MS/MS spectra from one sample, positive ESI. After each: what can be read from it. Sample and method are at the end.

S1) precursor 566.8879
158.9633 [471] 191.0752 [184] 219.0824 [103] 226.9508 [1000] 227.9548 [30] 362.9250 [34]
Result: Likely inorganic or metal-containing ion. Retention 1.0 min.

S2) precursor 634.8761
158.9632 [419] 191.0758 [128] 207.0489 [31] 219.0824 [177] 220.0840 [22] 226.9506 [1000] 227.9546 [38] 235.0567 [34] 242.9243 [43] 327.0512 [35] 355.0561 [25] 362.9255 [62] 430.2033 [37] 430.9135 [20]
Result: Likely inorganic or metal-containing ion. Retention 1.0 min.

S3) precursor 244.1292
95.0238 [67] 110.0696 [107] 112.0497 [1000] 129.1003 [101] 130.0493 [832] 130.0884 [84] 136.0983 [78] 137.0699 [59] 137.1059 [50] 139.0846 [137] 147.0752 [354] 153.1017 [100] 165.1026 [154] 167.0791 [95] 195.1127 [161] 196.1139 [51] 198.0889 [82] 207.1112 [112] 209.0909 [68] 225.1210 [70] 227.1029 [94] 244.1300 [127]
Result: [M+H]+ of C10H17N3O4; probably Pro-Gln, NC(=O)CCC(NC(=O)C1CCCN1)C(=O)O or a near isomer. Class: Carboxylic acids and derivatives. This scan alone may not settle the call. Retention 1.1 min.
Candidates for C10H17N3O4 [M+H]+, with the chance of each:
  Pro-Gln, NC(=O)CCC(NC(=O)C1CCCN1)C(=O)O, p=0.41
  none of these, p=0.59
Peaks:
  244.1300 C10H18N3O4+ (precursor)
  209.0909 C10H13N2O3+ (H2O + NH3 lost)
  153.1017 C8H13N2O+ (C2H5NO3 lost)
  147.0752 C5H11N2O3+ (C5H7NO lost)
  137.1059 C8H13N2+ (C2H5NO4 lost)
  137.0699 C7H9N2O+ (C3H9NO3 lost)
  130.0493 C5H8NO3+ (C5H10N2O lost)
  112.0497 C4H6N3O+ (C6H12O3 lost)
  95.0238 C4H3N2O+ (C6H15NO3 lost)

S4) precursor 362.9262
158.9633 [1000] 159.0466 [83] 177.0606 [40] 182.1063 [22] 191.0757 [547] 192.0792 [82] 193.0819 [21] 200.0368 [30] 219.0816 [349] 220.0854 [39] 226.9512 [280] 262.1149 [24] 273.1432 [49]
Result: Likely salt cluster ion: C5HO6F6Na4+. Retention 0.9 min.

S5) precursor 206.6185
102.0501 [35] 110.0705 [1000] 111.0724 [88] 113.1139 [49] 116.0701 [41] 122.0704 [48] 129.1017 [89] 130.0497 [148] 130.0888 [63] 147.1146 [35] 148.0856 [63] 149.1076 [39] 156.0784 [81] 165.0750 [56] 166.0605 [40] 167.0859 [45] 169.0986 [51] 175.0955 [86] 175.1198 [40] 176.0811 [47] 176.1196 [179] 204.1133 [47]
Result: No confident formula. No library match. Retention 0.8 min.

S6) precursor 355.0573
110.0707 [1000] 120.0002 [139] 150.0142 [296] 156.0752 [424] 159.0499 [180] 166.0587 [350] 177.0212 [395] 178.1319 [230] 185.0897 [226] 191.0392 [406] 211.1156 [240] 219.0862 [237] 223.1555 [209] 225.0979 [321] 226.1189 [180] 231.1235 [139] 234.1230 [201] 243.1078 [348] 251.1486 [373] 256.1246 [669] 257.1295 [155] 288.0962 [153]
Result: Fragments with one fitting formula: 110.0707 C5H8N3+. Commonly read as 110.0707 (histidine immonium), though other structures fit. No confident formula. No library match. Retention 1.0 min.

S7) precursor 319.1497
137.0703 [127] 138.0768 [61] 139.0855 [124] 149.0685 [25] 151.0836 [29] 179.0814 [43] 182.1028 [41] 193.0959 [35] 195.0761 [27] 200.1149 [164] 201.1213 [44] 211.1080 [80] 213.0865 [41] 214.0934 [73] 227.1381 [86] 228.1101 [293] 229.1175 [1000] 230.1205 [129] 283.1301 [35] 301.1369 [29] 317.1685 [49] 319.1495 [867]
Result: Neutral losses: C6H12O6 to 139.0855. Formula candidates: C13H23N2O7+ (65% of fragment height). The first would be C13H22N2O7 as [M+H]+. Under C13H23N2O7+: fragments: 229.1175 C10H17N2O4+, 227.1381 C11H19N2O3+, 213.0865 C9H13N2O4+, 139.0855 C7H11N2O+, 137.0703 C7H9N2O+. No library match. Retention 1.0 min.

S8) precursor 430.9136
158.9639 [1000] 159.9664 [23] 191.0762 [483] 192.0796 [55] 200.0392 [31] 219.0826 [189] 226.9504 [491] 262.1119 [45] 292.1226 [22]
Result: Likely salt cluster ion: C6O6F9Na4+. Retention 0.9 min.

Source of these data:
Instrument: maXis
Sample metadata: time: day 11; extract: methanol-water (4:1); run type: medium control; medium: BHI broth, anaerobic
Title: C.acnes and S.aureus BHI coculture
Tags: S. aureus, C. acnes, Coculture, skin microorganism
